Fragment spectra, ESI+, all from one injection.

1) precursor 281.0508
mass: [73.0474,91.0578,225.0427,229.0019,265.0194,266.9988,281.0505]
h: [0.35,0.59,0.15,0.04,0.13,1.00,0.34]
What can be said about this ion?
Likely siloxane background ion. Eluted at 2 s.

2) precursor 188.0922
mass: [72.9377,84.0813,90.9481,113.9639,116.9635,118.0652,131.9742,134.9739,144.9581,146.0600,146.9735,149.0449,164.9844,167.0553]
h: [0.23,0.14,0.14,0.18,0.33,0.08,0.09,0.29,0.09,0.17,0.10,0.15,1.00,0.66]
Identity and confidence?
Likely siloxane background ion. This scan alone may not settle the call. Eluted at 14 s.

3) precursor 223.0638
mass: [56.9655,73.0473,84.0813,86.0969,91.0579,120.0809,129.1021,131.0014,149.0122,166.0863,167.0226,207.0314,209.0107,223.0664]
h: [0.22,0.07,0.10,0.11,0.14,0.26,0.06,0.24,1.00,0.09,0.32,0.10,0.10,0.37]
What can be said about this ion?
Small ions: 120.0809 C8H10N+, 84.0813 C5H10N+. Often a marker: 120.0809 (phenylalanine immonium); isomers are possible. Eluted at 14 s.

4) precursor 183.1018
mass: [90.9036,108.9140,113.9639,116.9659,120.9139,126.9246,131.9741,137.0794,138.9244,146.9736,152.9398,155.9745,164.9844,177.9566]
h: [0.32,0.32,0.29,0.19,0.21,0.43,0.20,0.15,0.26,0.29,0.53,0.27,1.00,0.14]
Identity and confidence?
No annotation. Eluted at 14 s.

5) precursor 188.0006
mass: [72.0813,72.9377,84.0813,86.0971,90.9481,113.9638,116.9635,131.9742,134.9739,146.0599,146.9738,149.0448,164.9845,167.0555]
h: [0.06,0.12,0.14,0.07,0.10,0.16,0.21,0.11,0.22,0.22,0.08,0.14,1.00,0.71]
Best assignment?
Likely inorganic or metal-containing ion. This scan alone may not settle the call. Eluted at 15 s.

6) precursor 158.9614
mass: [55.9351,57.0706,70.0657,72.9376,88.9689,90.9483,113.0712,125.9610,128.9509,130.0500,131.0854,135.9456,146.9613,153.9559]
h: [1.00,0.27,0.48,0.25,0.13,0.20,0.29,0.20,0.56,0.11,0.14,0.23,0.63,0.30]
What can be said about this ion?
Likely inorganic or metal-containing ion. Eluted at 15 s.

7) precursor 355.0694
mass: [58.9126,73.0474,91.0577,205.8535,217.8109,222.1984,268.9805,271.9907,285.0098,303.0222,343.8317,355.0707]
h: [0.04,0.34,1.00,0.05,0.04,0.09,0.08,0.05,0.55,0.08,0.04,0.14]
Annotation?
Likely siloxane background ion. Eluted at 5 s.

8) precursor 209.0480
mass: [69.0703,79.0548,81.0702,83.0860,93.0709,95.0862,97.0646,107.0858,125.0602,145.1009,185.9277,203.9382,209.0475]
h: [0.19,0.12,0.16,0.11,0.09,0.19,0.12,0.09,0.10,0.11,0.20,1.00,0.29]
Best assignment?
Likely inorganic or metal-containing ion. Eluted at 14 s.

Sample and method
Sample origin: Synechococcus elongatus
Acquired on: Q Exactive HF
Extract: ethyl acetate, resuspended in 50% methanol
Material: cell extract
Treatment: no protein control
Genotype: cutA knockout
Study: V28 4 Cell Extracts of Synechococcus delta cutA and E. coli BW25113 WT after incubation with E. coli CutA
